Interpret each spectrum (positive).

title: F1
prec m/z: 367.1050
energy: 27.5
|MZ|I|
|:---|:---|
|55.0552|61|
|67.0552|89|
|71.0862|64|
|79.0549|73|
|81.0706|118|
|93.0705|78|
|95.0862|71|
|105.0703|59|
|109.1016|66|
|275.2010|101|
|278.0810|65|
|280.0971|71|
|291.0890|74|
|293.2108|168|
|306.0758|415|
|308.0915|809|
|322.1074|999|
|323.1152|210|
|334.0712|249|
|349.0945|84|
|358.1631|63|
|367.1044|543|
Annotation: Losses from the precursor: CO2 to 323.1152. Fragments with one fitting formula: 109.1016 C8H13+, 105.0703 C8H9+, 95.0862 C7H11+, 93.0705 C7H9+, 79.0549 C6H7+, 71.0862 C5H11+. Tentative formulas, best first: C16H20N2O6P+ (score 0.42, explains 76%); C14H23O9S+ (score 0.26, explains 76%); C21H16N2NaO3+ (score 0.13, explains 76%). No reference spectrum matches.

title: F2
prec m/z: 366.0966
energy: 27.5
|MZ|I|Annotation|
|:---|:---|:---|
|172.0397|32|C10H6NO2+|
|190.0496|101|C10H8NO3+|
|291.0681|44||
|294.0753|37|C17H12NO4+ (loss of C3H4O2)|
|296.0612|20||
|305.0681|156|C18H11NO4+•|
|308.0548|38|C17H10NO5+ (loss of C3H6O)|
|311.0671|21||
|312.0768|40||
|319.0649|266||
|320.0912|40|C19H14NO4+ (loss of CH2O2)|
|322.0709|95|C18H12NO5+ (loss of C2H4O)|
|325.0641|56||
|326.0732|83||
|333.0623|165|C19H11NO5+•|
|336.0492|78|C18H10NO6+ (loss of C2H6)|
|336.0862|39|C19H14NO5+ (loss of CH2O)|
|338.1020|62|C19H16NO5+ (loss of CO)|
|348.0864|325|C20H14NO5+ (loss of H2O)|
|351.0713|66||
|357.0915|202||
|366.0963|999|precursor|
Annotation: C20H16NO6+; most likely C20H15NO6 as [M+H]+. No structure assigned. Confidence 0.83.

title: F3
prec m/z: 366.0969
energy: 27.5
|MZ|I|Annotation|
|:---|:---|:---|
|190.0497|50|C10H8NO3+|
|305.0685|20|C18H11NO4+•|
|306.0749|7||
|307.0835|6||
|308.0557|67|C17H10NO5+ (loss of C3H6O)|
|318.0395|16||
|322.0709|57|C18H12NO5+ (loss of C2H4O)|
|322.1082|8|C19H16NO4+ (loss of CO2)|
|322.1411|44||
|323.0785|51|C18H13NO5+•|
|333.0617|25||
|333.1329|30||
|334.1434|15||
|336.0498|107|C18H10NO6+ (loss of C2H6)|
|336.0858|7|C19H14NO5+ (loss of CH2O)|
|336.1204|47||
|338.1014|36|C19H16NO5+ (loss of CO)|
|348.0859|22|C20H14NO5+ (loss of H2O)|
|350.1382|51||
|351.0734|74|C19H13NO6+•|
|351.1451|30||
|366.0970|999|precursor|
Annotation: C20H16NO6+; most likely C20H15NO6 as [M+H]+. No structure assigned. Confidence 0.72.
Ranked candidates for C20H15NO6 [M+H]+: COc1cc2c3c(n(C)c(=O)c2cc1OC)-c1cc2c(cc1C3=O)OCO2 (0.45); COc1cc2c(cc1OC)-c1c(c3cc4c(cc3c(=O)n1C)OCO4)C2=O (0.13); none of these (0.42)

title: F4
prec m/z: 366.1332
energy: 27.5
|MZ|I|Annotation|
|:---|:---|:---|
|322.1074|14||
|336.0863|280|C19H14NO5+ (loss of C2H6)|
|351.1100|999|C20H17NO5+•|
|366.1338|672|precursor|
Annotation: C21H20NO5+; most likely C21H19NO5 as [M+H]+. No structure assigned. Confidence 0.83.
Ranked candidates for C21H19NO5 [M+H]+: COc1ccc2c3c(n(C)c(=O)c2c1OC)-c1cc2c(cc1CC3)OCO2 (0.13); COc1ccc2c(C)c3n(c(=O)c2c1OC)CCc1cc2c(cc1-3)OCO2 (0.06); C=Cc1cc2c(cc1-c1cc3ccc(OC)c(OC)c3c(=O)n1C)OCO2 (0.04); COc1ccc2cc3n(c(=O)c2c1OC)CCc1cc2c(cc1-3)OCCO2 (0.04); none of these (0.73)

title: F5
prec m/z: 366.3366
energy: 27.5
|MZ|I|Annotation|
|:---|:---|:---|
|55.0554|103||
|57.0709|16||
|60.0817|17|C3H10N+|
|67.0551|271|C5H7+|
|69.0707|208|C5H9+|
|73.0290|16||
|79.0553|46|C6H7+|
|81.0706|396|C6H9+|
|83.0862|75|C6H11+|
|91.0549|19|C7H7+|
|93.0704|30|C7H9+|
|95.0862|353|C7H11+|
|99.0446|18|C5H7O2+|
|107.0860|63|C8H11+|
|109.1017|143|C8H13+|
|119.0859|17|C9H11+|
|121.1015|54|C9H13+|
|123.1174|57|C9H15+|
|137.1324|20|C10H17+|
|149.0964|19|C10H13O+|
|307.2632|420|C20H35O2+ (loss of C3H9N)|
|366.3372|999|precursor|
Annotation: Tentatively the lipid FA 18:2 ester of choline (C23H44NO2, [M]+). Confidence 0.65.

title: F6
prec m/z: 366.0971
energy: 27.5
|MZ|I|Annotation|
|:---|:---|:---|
|51.0788|15||
|101.1288|16||
|190.0500|19||
|308.0553|38||
|320.0904|76||
|322.0697|32||
|335.1108|21||
|336.0504|517|C18H10NO6+ (loss of C2H6)|
|336.0888|42||
|338.1385|32||
|346.9838|19||
|348.0862|22||
|350.1002|61||
|351.0735|999|C19H13NO6+•|
|351.1074|35||
|366.0964|963|precursor|
Annotation: C20H16NO6+; most likely C20H15NO6 as [M+H]+. No structure assigned. Confidence 0.88.

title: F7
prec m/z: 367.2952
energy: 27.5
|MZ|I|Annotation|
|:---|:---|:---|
|67.0552|401|C5H7+|
|79.0549|234|C6H7+|
|81.0705|466|C6H9+|
|93.0701|336|C7H9+|
|95.0861|466|C7H11+|
|105.0704|226|C8H9+|
|107.0860|426|C8H11+|
|109.1016|230|C8H13+|
|119.0860|222|C9H11+|
|121.1014|421|C9H13+|
|131.0855|238|C10H11+|
|135.1169|291|C10H15+|
|145.1012|209|C11H13+|
|147.1167|201|C11H15+|
|159.1172|233|C12H15+|
|315.2324|494||
|332.2577|481|C21H34NO2+ (loss of H2O + NH3)|
|344.1523|106||
|350.2683|246|C21H36NO3+ (loss of NH3)|
|352.0780|280||
|358.1654|184||
|367.2949|999|precursor|
Annotation: Best ion formula, uncertain: C21H39N2O3+. Confidence 0.65.

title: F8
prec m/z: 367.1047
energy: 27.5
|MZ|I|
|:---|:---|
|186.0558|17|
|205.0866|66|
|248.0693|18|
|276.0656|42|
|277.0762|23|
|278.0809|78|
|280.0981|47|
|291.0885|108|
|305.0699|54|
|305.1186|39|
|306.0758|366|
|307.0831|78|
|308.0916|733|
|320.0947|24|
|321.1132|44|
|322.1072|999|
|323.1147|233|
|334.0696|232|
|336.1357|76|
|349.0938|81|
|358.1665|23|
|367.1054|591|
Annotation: Losses from the precursor: CO2 to 323.1147. Tentative formulas, best first: C16H20N2O6P+ (score 0.50, explains 78%). If right, neutral C16H19N2O6P, [M+H]+. If C16H20N2O6P+: fragments: 349.0938 C16H18N2O5P+, 323.1147 C15H20N2O4P+, 305.0699 C14H14N2O4P+, 291.0885 C14H16N2O3P+, 205.0866 C12H13O3+. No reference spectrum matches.

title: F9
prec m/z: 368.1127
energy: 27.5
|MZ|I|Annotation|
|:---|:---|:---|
|294.0752|16|C17H12NO4+ (loss of C3H6O2)|
|307.0848|6||
|308.0916|114|C18H14NO4+ (loss of C2H4O2)|
|310.1053|17||
|321.0967|7||
|322.1078|22|C19H16NO4+ (loss of CH2O2)|
|323.1177|5||
|324.0878|7|C18H14NO5+ (loss of C2H4O)|
|324.1231|110|C19H18NO4+ (loss of CO2)|
|336.0875|6|C19H14NO5+ (loss of CH4O)|
|336.1230|22||
|338.1018|52|C19H16NO5+ (loss of CH2O)|
|352.1180|140||
|353.0883|11||
|353.1256|103||
|368.1122|999|precursor|
Annotation: C20H18NO6+; most likely C20H17NO6 as [M+H]+. No structure assigned. Confidence 0.88.

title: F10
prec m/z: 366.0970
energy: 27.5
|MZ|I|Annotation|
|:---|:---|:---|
|190.0503|27|C10H8NO3+|
|294.0764|11|C17H12NO4+ (loss of C3H4O2)|
|304.0598|11|C18H10NO4+ (loss of C2H6O2)|
|305.0669|10||
|306.0775|12|C18H12NO4+ (loss of C2H4O2)|
|307.0832|12|C18H13NO4+•|
|308.0569|28|C17H10NO5+ (loss of C3H6O)|
|308.0918|8|C18H14NO4+ (loss of C2H2O2)|
|318.0426|10||
|320.0553|8|C18H10NO5+ (loss of C2H6O)|
|322.0730|77||
|323.0791|31||
|333.0630|38|C19H11NO5+•|
|334.0693|16||
|335.0792|25|C19H13NO5+•|
|336.0529|70||
|336.0862|18|C19H14NO5+ (loss of CH2O)|
|338.1021|72|C19H16NO5+ (loss of CO)|
|348.0862|44|C20H14NO5+ (loss of H2O)|
|350.0633|12||
|351.0744|62|C19H13NO6+•|
|366.0972|999|precursor|
Annotation: C20H16NO6+; most likely C20H15NO6 as [M+H]+. No structure assigned. Confidence 0.85.

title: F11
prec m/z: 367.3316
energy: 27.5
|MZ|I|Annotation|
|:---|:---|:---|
|50.9902|36||
|55.0552|46|C4H7+|
|55.9849|46||
|57.9310|41||
|67.0550|52|C5H7+|
|69.0706|107|C5H9+|
|81.0708|174|C6H9+|
|83.0862|92|C6H11+|
|85.0771|45||
|86.0607|884|C4H8NO+|
|95.0861|203|C7H11+|
|97.1017|66|C7H13+|
|109.1014|195|C8H13+|
|121.1016|50|C9H13+|
|133.1015|54|C10H13+|
|135.1164|47|C10H15+|
|193.7816|45||
|204.8932|47||
|308.2946|281|C20H38NO+ (loss of C2H5NO)|
|325.3208|312|C20H41N2O+ (loss of C2H2O)|
|367.3337|999|precursor|
Annotation: C22H43N2O2+; most likely C22H42N2O2 as [M+H]+. No structure assigned. Confidence 0.77.
Ranked candidates for C22H42N2O2 [M+H]+: N-(2-acetamidoethyl)octadec-9-enamide, CCCCCCCCC=CCCCCCCCC(=O)NCCNC(C)=O (0.40); N-(4-amino-4-oxobutyl)octadec-9-enamide, CCCCCCCCC=CCCCCCCCC(=O)NCCCC(N)=O (0.33); none of these (0.27)

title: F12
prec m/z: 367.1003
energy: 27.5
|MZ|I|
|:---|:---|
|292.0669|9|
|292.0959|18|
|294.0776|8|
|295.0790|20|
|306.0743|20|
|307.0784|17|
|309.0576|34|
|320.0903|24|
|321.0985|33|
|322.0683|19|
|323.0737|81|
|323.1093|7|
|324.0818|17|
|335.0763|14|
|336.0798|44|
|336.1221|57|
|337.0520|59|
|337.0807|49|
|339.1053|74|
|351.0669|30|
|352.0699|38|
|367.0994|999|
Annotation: Losses from the precursor: CO to 339.1053, C2H4O2 to 307.0784. Formula: undetermined. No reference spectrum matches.

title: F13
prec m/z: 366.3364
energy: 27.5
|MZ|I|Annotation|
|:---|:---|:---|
|55.0552|106|C4H7+|
|57.0709|20|C4H9+|
|60.0817|20|C3H10N+|
|67.0551|301|C5H7+|
|69.0706|160|C5H9+|
|79.0547|43|C6H7+|
|81.0706|385|C6H9+|
|83.0862|91|C6H11+|
|93.0704|61|C7H9+|
|95.0861|331|C7H11+|
|97.1018|39|C7H13+|
|99.0444|13||
|105.0705|20|C8H9+|
|107.0860|40|C8H11+|
|109.1015|119|C8H13+|
|119.0855|15||
|121.1014|50|C9H13+|
|123.1170|49|C9H15+|
|133.1010|16||
|137.1327|15||
|307.2632|435|C20H35O2+ (loss of C3H9N)|
|366.3368|999|precursor|
Annotation: Tentatively the lipid FA 18:2 ester of choline (C23H44NO2, [M]+). Confidence 0.65.

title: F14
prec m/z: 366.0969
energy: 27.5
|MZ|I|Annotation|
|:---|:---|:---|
|190.0500|25|C10H8NO3+|
|294.0757|27|C17H12NO4+ (loss of C3H4O2)|
|307.0816|5||
|308.0561|5||
|320.0937|5||
|322.0707|19|C18H12NO5+ (loss of C2H4O)|
|323.0797|45|C18H13NO5+•|
|336.0507|12|C18H10NO6+ (loss of C2H6)|
|336.0882|9|C19H14NO5+ (loss of CH2O)|
|338.1022|165|C19H16NO5+ (loss of CO)|
|351.0725|17||
|366.0970|999|precursor|
Annotation: Best ion formula, uncertain: C20H16NO6+. Confidence 0.86.
Ranked candidates: 4,5-Dioxodehydrocrebanine, COc1ccc2c(cc3c4c(cc5c(c42)OCO5)C(=O)C(=O)N3C)c1OC as [M+H]+ (0.20); chilenine, COc1ccc2c(c1OC)C(=O)N1CCc3cc4c(cc3C(=O)C21O)OCO4 as [M+H-H2O]+ (0.06); COc1cc2oc(=O)cc(C)c2c2c1[nH]c(=O)c1c3c(c(=O)oc12)CCC3 as [M+H]+ (0.04); none of these (0.70)

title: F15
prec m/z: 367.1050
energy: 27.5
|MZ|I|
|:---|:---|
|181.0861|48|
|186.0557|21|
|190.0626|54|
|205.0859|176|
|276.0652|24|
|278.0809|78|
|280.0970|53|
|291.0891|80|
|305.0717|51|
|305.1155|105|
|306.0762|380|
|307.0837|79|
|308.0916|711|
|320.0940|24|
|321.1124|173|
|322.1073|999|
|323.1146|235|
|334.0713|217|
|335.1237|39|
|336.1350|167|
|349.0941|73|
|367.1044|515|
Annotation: Losses from the precursor: CO2 to 323.1146. Tentative formulas, best first: C16H20N2O6P+ (score 0.49, explains 85%); C17H20ClN2O5+ (score 0.12, explains 83%). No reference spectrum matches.

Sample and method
Study organism: Coptis chinensis
MS platform: Q Exactive
Data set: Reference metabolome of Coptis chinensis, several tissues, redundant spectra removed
